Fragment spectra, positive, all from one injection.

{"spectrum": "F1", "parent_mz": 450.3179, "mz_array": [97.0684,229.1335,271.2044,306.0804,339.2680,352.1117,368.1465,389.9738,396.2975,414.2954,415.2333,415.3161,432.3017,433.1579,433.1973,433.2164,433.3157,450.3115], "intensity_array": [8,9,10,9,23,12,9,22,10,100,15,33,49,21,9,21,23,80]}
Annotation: Tentative composition C26H44NO5+. tR 0.5 min.

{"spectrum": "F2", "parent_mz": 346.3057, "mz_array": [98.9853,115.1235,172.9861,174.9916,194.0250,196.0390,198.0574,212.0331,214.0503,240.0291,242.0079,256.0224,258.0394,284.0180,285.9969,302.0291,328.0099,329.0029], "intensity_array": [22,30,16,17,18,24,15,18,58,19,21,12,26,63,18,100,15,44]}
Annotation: Fragments with one fitting formula: 115.1235 C6H15N2+. tR 0.5 min.

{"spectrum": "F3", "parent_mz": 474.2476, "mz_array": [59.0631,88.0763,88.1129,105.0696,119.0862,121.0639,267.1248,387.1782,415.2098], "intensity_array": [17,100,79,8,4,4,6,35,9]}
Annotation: Ranked ion formulas (unconfirmed): C26H36NO7+, score 0.50. Fragments with one fitting formula: 105.0696 C8H9+, 88.1129 C5H14N+, 88.0763 C4H10NO+. tR 0.6 min.

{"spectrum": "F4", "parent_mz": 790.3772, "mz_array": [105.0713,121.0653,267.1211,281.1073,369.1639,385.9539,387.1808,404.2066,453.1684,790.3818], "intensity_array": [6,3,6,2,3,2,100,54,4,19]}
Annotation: Tentatively Cc1ccc(C2OC3COC(c4ccc(C)cc4)OC3C(C(O)CO)O2)cc1 (C22H26O6, [2M+NH4]+). Another ion of the same compound would help confirm this. (p = 0.52). tR 0.6 min.
Annotated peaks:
790.3818 precursor
404.2066 C22H30NO6+
387.1808 C22H27O6+
267.1211 C14H19O5+

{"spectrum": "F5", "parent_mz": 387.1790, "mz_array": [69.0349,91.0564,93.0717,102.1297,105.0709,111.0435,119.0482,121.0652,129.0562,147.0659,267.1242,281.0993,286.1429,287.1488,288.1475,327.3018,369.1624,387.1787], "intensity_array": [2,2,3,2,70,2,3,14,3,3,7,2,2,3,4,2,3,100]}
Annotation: Tentatively Cc1ccc(C2OC3COC(c4ccc(C)cc4)OC3C(C(O)CO)O2)cc1 (C22H26O6, [M+H]+). A better scan would help confirm this. (p = 0.56). tR 0.6 min.
Chance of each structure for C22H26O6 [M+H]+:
Cc1ccc(C2OC3COC(c4ccc(C)cc4)OC3C(C(O)CO)O2)cc1, p=56%
Cc1ccc(COC2OC3COC(c4ccc(C)cc4)OC3C(O)C2O)cc1, p=4%
not listed, p=40%
Annotated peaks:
387.1787 precursor
287.1488 C14H23O6+
267.1242 C14H19O5+
121.0652 C8H9O+
119.0482 C8H7O+
105.0709 C8H9+

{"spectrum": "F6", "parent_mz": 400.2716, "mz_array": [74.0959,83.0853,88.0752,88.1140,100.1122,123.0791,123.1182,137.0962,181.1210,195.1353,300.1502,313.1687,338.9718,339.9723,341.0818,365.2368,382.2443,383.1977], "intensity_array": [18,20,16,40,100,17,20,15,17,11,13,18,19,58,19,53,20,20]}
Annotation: Precursor loses H2O + NH3 to 365.2368. Fragments with one fitting formula: 100.1122 C6H14N+, 88.0752 C4H10NO+, 83.0853 C6H11+, 74.0959 C4H12N+. tR 0.6 min.

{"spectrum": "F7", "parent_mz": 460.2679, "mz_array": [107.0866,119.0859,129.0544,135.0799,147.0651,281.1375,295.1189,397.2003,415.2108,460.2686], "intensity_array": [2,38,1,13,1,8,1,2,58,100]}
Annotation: Tentative composition C26H38NO6+. (p = 0.59). tR 0.6 min.
Annotated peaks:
460.2686 precursor
415.2108 C24H31O6+
281.1375 C15H21O5+
135.0799 C9H11O+
119.0859 C9H11+

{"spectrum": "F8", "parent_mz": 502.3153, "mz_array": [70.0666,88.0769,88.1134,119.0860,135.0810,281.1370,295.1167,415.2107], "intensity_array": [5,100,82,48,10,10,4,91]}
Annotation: Fragments with one fitting formula: 135.0810 C9H11O+, 119.0860 C9H11+, 88.0769 C4H10NO+. tR 0.6 min.

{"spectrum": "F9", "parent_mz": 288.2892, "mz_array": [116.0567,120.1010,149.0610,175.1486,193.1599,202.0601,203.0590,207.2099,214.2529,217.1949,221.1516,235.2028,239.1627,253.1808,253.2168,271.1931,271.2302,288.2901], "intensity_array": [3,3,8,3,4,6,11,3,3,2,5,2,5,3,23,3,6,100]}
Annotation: Fragments with one fitting formula: 120.1010 C5H14NO2+. tR 0.7 min.

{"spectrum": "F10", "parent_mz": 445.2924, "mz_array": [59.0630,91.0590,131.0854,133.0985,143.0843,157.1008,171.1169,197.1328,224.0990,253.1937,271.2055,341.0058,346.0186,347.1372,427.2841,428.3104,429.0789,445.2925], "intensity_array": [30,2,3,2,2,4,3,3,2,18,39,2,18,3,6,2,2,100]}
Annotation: Likely formula C27H40O5 ([M+H]+, ion C27H41O5+). (p = 0.76). tR 0.7 min.
Annotated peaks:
445.2925 precursor
427.2841 C27H39O4+
271.2055 C19H27O+
253.1937 C19H25+
197.1328 C15H17+
171.1169 C13H15+
157.1008 C12H13+
131.0854 C10H11+

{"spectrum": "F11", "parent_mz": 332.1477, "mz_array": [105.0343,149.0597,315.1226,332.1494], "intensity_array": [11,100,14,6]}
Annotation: Likely Diethylene glycol dibenzoate, O=C(OCCOCCOC(=O)c1ccccc1)c1ccccc1 (C18H18O5, [M+NH4]+). Class: Benzene and substituted derivatives. (p = 0.87). tR 0.7 min.
Chance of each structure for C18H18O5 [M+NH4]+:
Diethylene glycol dibenzoate, O=C(OCCOCCOC(=O)c1ccccc1)c1ccccc1, p=87%
not listed, p=13%
Annotated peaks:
332.1494 precursor
315.1226 C18H19O5+
149.0597 C9H9O2+ (piece *CCOC(=O)c1ccccc1)
105.0343 C7H5O+ benzoyl

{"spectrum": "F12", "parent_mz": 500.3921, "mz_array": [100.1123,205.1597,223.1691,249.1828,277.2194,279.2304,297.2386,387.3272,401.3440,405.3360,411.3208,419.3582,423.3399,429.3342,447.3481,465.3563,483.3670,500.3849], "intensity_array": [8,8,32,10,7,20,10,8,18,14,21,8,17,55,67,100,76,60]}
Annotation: Precursor loses NH3 to 483.3670, H2O + NH3 to 465.3563. Fragments with one fitting formula: 100.1123 C6H14N+. tR 0.7 min.

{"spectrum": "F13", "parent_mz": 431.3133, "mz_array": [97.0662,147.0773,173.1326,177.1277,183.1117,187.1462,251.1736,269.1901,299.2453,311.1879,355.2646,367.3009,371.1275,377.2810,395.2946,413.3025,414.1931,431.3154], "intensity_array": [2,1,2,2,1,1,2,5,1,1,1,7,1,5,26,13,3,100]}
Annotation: The ion is C27H43O4+. A better scan would help confirm this. (p = 0.98). tR 0.8 min.
Annotated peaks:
431.3154 precursor
395.2946 C27H39O2+
367.3009 C26H39O+
269.1901 C19H25O+
177.1277 C12H17O+
173.1326 C13H17+

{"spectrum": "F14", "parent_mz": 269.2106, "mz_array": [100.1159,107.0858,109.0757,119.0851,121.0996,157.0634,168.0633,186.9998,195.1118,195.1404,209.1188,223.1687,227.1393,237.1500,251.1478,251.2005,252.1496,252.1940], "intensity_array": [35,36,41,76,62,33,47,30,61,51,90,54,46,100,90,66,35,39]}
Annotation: Precursor loses H2O to 251.2005, C2H6O to 223.1687. Fragments with one fitting formula: 107.0858 C8H11+. tR 0.8 min.

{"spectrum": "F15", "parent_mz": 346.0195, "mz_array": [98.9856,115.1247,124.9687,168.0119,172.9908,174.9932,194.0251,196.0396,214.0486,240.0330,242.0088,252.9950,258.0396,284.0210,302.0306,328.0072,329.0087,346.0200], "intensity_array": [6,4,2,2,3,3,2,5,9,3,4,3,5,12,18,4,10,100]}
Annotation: Likely metal adduct ion. (p = 0.65). tR 0.8 min.

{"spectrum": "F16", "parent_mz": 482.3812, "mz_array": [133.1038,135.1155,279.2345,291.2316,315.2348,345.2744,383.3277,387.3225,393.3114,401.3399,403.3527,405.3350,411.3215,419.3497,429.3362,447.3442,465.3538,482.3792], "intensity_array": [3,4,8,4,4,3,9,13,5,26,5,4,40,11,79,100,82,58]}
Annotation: Ranked ion formulas (unconfirmed): C26H53NNaO5+, score 0.10. Precursor loses NH3 to 465.3538, H2O + NH3 to 447.3442. tR 0.8 min.

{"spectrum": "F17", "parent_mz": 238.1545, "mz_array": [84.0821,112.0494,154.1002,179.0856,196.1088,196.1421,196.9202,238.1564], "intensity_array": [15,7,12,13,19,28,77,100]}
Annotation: Tentative composition C12H20N3O2+. Another ion of the same compound would help confirm this. tR 0.8 min.

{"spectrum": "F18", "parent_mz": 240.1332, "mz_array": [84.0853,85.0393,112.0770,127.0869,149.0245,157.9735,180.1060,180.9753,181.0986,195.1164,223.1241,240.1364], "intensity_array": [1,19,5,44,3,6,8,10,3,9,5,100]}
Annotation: Ranked ion formulas (unconfirmed): C11H18N3O3+, score 0.13. Fragments with one fitting formula: 85.0393 C3H5N2O+. tR 0.8 min.

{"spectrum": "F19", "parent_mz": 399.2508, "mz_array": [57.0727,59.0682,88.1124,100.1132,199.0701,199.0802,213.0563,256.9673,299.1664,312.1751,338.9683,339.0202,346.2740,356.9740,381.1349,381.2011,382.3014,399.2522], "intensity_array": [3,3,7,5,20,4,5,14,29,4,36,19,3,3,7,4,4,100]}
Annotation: Tentative composition C18H40O7P+. A better scan would help confirm this. tR 0.8 min.

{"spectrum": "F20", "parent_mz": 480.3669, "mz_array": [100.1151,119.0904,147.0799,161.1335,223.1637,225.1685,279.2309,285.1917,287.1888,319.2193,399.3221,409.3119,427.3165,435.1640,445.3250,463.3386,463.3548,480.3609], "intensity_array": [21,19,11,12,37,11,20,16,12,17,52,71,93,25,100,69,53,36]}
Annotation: Tentative composition C28H50NO5+. Another ion of the same compound would help confirm this. tR 0.9 min.

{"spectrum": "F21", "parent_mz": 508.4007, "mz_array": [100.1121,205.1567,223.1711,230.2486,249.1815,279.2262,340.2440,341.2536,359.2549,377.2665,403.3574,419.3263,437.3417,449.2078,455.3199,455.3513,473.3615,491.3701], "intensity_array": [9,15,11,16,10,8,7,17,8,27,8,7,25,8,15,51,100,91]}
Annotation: Likely formula C30H50O5 ([M+NH4]+, ion C30H54NO5+). A better scan would help confirm this. (p = 0.85). tR 0.9 min.
Annotated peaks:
473.3615 C30H49O4+
455.3513 C30H47O3+
437.3417 C30H45O2+
403.3574 C27H47O2+
377.2665 C23H37O4+
230.2486 C14H32NO+
223.1711 C14H23O2+

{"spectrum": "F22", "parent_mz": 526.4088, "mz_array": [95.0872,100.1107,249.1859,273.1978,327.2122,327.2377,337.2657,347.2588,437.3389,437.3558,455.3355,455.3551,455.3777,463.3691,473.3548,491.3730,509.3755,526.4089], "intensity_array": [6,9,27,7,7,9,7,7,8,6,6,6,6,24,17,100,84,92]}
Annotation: Tentative composition C30H56NO6+. Another ion of the same compound would help confirm this. (p = 0.82). tR 0.9 min.
Annotated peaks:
526.4089 precursor
491.3730 C30H51O5+
463.3691 C28H49NO4+•
455.3551 C30H47O3+
455.3355 C26H47O6+
437.3389 C30H45O2+
249.1859 C16H25O2+

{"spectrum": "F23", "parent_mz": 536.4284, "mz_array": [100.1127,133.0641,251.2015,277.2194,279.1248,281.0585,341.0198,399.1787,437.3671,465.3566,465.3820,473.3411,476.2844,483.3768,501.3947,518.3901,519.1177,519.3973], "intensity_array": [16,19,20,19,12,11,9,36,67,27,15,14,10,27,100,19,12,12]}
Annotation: Tentative composition C32H58NO5+. (p = 0.54). tR 0.9 min.
Annotated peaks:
501.3947 C32H53O4+
465.3820 C28H51NO4+•
465.3566 C28H49O5+
437.3671 C30H47NO+•
279.1248 C15H19O5+
251.2015 C16H27O2+
133.0641 C9H9O+
100.1127 C6H14N+

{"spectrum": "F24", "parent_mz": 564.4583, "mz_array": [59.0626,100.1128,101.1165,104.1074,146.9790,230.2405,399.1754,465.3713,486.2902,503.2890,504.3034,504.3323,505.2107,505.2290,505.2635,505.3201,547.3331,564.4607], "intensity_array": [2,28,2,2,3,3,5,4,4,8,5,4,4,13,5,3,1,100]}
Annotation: Fragments with one fitting formula: 104.1074 C5H14NO+, 100.1128 C6H14N+. tR 0.9 min.

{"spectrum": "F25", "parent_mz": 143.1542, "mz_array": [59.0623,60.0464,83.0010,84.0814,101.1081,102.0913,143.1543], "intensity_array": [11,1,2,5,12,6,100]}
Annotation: Likely formula C8H18N2 ([M+H]+, ion C8H19N2+). tR 0.9 min.

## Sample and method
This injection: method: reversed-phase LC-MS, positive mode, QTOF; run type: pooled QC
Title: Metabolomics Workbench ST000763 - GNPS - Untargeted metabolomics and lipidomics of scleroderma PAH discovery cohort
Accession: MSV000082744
